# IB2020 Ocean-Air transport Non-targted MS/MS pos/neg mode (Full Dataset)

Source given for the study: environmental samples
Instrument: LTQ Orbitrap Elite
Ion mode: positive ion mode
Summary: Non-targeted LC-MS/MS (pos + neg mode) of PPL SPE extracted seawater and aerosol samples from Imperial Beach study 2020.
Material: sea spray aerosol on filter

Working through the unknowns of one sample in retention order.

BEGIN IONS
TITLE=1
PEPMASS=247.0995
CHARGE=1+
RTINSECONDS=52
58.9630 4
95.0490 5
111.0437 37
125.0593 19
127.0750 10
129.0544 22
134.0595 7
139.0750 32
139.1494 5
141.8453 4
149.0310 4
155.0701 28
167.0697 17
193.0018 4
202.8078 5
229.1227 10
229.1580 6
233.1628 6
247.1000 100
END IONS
Tentative formulas, best first: C11H19O4S+, score 0.56. If right, neutral C11H18O4S, [M+H]+. Under C11H19O4S+: fragments: 167.0697 C9H11O3+, 155.0701 C8H11O3+, 139.0750 C8H11O2+, 129.0544 C6H9O3+, 127.0750 C7H11O2+, 125.0593 C7H9O2+, 111.0437 C6H7O2+, 95.0490 C6H7O+.

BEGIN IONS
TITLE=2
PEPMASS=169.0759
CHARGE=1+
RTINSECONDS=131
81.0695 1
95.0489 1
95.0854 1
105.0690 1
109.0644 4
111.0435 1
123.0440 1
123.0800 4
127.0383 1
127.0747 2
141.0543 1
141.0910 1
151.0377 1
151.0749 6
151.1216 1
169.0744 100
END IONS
By mass alone: 95.0854 C7H11+, 81.0695 C6H9+.

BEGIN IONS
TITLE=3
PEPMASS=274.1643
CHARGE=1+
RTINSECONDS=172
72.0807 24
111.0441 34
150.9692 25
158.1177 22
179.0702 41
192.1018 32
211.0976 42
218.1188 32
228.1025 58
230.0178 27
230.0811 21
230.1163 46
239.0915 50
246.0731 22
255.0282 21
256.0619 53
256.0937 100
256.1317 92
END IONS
By mass alone: 111.0441 C6H7O2+, 72.0807 C4H10N+.

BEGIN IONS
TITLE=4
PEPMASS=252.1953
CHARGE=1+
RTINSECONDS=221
126.0908 3 C7H12NO+ (C8H14O lost)
128.0710 1 C6H10NO2+ (C9H16 lost)
150.0919 1 C9H12NO+ (C6H14O lost)
152.1079 1
179.1544 1
192.0663 1
192.1023 1
193.1703 1
194.1536 10 C12H20NO+ (C3H6O lost)
206.0829 1
206.1188 1
210.1131 1
210.1500 1
220.0613 1
220.0947 1
220.1320 1
220.1702 1
234.0762 1
234.1120 3
234.1490 4
234.1847 9 C15H24NO+ (H2O lost)
252.1947 100 C15H26NO2+ (precursor)
END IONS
Best ion formula, uncertain: C15H26NO2+. This spectrum alone may not be enough to confirm it. (p = 0.61)

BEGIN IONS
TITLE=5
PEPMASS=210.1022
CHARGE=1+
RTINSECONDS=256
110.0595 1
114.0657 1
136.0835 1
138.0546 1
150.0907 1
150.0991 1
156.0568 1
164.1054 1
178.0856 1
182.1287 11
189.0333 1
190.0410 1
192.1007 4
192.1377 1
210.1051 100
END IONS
No confident match or formula.

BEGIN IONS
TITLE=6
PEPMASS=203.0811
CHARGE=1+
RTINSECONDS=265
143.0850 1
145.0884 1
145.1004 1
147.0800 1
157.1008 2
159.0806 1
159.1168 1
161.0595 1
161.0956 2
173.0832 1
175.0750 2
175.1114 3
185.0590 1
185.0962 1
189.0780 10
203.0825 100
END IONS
Tentative formulas, best first: C11H11N2O2+, score 0.82. Under C11H11N2O2+: main product ions: 161.0595 C10H9O2+, 147.0800 C10H11O+.

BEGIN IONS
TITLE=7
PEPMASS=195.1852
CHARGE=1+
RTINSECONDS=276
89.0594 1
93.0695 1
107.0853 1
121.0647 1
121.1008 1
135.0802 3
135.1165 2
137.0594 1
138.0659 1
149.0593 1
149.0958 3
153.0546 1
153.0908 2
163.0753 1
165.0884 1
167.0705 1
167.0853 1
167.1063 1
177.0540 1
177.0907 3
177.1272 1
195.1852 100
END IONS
By mass alone: 135.1165 C10H15+, 121.1008 C9H13+, 107.0853 C8H11+, 93.0695 C7H9+.

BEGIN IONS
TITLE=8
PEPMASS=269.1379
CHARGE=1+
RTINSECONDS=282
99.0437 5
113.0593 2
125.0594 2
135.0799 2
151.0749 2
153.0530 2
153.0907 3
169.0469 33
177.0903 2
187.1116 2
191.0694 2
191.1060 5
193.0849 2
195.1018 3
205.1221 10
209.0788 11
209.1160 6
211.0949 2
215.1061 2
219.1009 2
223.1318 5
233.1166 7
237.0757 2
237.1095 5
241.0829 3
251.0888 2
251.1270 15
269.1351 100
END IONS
Mass differences fit H2O to 251.1270, 2 H2O to 233.1166, C2H4O2 to 209.1160, CH2O2 + H2O to 205.1221. By mass alone: 153.0907 C9H13O2+, 151.0749 C9H11O2+, 135.0799 C9H11O+, 125.0594 C7H9O2+, 113.0593 C6H9O2+, 99.0437 C5H7O2+.

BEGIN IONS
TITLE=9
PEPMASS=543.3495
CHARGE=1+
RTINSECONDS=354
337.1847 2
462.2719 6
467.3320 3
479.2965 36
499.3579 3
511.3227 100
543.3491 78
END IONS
Tentative formulas, best first: C27H52NaO9+, score 0.54. If right, neutral C27H52O9, [M+Na]+. Mass differences fit CH4O to 511.3227.

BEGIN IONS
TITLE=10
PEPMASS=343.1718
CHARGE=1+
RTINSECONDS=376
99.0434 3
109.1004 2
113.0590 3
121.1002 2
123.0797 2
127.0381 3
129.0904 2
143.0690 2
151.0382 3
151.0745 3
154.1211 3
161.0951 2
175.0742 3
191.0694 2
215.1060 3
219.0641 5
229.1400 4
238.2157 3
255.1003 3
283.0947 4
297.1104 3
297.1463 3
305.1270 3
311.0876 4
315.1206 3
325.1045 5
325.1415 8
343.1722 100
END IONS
Best ion formula, uncertain: C15H28NaO7+. This ion alone may not settle the call.

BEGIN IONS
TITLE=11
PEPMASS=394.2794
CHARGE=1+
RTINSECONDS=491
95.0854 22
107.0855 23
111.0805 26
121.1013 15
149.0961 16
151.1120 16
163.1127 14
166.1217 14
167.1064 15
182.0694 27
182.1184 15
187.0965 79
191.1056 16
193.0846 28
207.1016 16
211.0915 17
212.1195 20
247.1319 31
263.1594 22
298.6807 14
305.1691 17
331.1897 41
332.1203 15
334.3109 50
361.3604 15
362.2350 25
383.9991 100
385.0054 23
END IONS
By mass alone: 167.1064 C10H15O2+, 166.1217 C10H16NO+, 149.0961 C10H13O+, 121.1013 C9H13+, 111.0805 C7H11O+, 107.0855 C8H11+, 95.0854 C7H11+.

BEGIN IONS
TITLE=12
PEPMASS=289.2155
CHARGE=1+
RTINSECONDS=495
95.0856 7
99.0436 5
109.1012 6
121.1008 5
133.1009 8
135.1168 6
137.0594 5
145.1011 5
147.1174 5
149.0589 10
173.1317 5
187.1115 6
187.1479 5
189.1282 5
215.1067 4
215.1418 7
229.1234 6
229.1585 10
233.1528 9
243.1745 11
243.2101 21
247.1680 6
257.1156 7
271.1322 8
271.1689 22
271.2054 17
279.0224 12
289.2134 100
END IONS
Mass differences fit H2O to 271.2054, CH2O2 to 243.2101, C2H6O to 243.1745, C4H8 to 233.1528. By mass alone: 173.1317 C13H17+, 145.1011 C11H13+, 137.0594 C8H9O2+, 135.1168 C10H15+, 133.1009 C10H13+, 121.1008 C9H13+, 109.1012 C8H13+, 99.0436 C5H7O2+, 95.0856 C7H11+.

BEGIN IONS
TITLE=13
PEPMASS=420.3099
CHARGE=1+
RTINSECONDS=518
105.0694 81 C8H9+
106.0727 7
130.0495 14 C5H8NO3+
131.0336 3
148.0601 100 C5H10NO4+
149.0637 5
232.1538 48 C11H22NO4+ (C14H20 lost)
233.1570 6
252.1224 4 C13H18NO4+ (C12H24 lost)
316.2474 11 C17H34NO4+ (C8H8 lost)
336.2161 18 C19H30NO4+ (C6H12 lost)
337.2191 3
420.3116 13 C25H42NO4+ (precursor)
END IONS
Ion C25H42NO4+, likely [M+H]+ of C25H41NO4; structure open. (p = 0.77)

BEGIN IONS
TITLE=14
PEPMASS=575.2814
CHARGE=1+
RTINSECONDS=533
275.0885 3 C13H16NaO5+
301.2004 1 C16H29O5+
323.1823 2 C16H28NaO5+
324.1857 1
341.1927 2 C16H30NaO6+
342.1952 1
489.2087 3 C24H34NaO9+ (C5H10O lost)
490.2109 1
575.2813 100 C29H44NaO10+ (precursor)
END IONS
Ion C29H44NaO10+, likely [M+Na]+ of C29H44O10; structure open. (p = 0.89)

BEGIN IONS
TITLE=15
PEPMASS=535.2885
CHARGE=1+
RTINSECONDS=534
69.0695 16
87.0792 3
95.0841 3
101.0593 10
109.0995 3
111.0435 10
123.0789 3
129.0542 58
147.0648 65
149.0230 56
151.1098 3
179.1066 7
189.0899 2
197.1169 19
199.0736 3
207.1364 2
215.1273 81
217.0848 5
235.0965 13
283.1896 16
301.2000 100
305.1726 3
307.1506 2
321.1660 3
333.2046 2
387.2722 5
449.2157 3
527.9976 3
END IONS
Tentative formulas, best first: C29H43O9+, score 0.76. Under C29H43O9+: assigned ions: 387.2722 C21H39O6+, 301.2000 C16H29O5+, 283.1896 C16H27O4+, 235.0965 C13H15O4+, 217.0848 C13H13O3+, 215.1273 C11H19O4+, 197.1169 C11H17O3+, 179.1066 C11H15O2+, 149.0230 C8H5O3+, 147.0648 C6H11O4+, 129.0542 C6H9O3+, 111.0435 C6H7O2+, 101.0593 C5H9O2+, 69.0695 C5H9+.

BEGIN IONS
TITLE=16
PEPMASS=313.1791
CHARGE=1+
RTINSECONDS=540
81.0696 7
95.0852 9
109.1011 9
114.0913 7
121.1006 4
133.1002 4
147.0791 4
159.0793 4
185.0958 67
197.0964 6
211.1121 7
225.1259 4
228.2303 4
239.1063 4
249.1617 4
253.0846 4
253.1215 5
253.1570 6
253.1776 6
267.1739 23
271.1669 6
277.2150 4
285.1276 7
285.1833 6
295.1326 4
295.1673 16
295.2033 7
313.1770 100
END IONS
Mass differences fit CH2O2 to 267.1739. By mass alone: 121.1006 C9H13+, 114.0913 C6H12NO+, 109.1011 C8H13+, 95.0852 C7H11+, 81.0696 C6H9+.

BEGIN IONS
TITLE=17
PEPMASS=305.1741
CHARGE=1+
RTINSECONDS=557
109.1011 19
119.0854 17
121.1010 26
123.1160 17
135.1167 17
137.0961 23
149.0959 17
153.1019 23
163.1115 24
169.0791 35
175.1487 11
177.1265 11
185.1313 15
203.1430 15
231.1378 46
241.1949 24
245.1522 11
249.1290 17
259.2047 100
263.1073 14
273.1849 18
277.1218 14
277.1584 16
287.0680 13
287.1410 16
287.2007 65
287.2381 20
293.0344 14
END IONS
Best ion formula, uncertain: C18H25O4+.

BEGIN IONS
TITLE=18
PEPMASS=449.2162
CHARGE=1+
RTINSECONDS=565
69.0695 18 C5H9+
81.0695 4
83.0491 3
95.0852 6 C7H11+
101.0592 16 C5H9O2+
105.0909 4 C5H13O2+
109.1009 4 C8H13+
111.0437 15 C6H7O2+
121.1009 4
129.0542 78 C6H9O3+
133.1007 4 C10H13+
135.1164 3
147.0648 92 C6H11O4+
149.0229 35 C8H5O3+
149.0961 4
161.0957 4
179.1063 9 C11H15O2+
181.0855 3
189.1267 4
197.1168 20 C11H17O3+
215.1272 100 C11H19O4+
217.0838 3
221.0791 4
235.0963 9 C13H15O4+
283.1893 11 C16H27O4+ (C8H6O4 lost)
301.2002 79 C16H29O5+ (C8H4O3 lost)
421.1340 5
444.1451 3
END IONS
Best ion formula, uncertain: C24H33O8+. (p = 0.83)

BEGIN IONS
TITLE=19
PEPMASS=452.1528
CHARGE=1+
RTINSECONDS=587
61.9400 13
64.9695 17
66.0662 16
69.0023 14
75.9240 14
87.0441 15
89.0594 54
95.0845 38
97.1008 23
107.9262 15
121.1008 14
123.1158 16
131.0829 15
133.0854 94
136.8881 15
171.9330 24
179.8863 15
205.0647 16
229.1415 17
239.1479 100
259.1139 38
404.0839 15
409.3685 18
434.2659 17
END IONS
By mass alone: 133.0854 C6H13O3+, 121.1008 C9H13+, 97.1008 C7H13+, 89.0594 C4H9O2+, 87.0441 C4H7O2+.
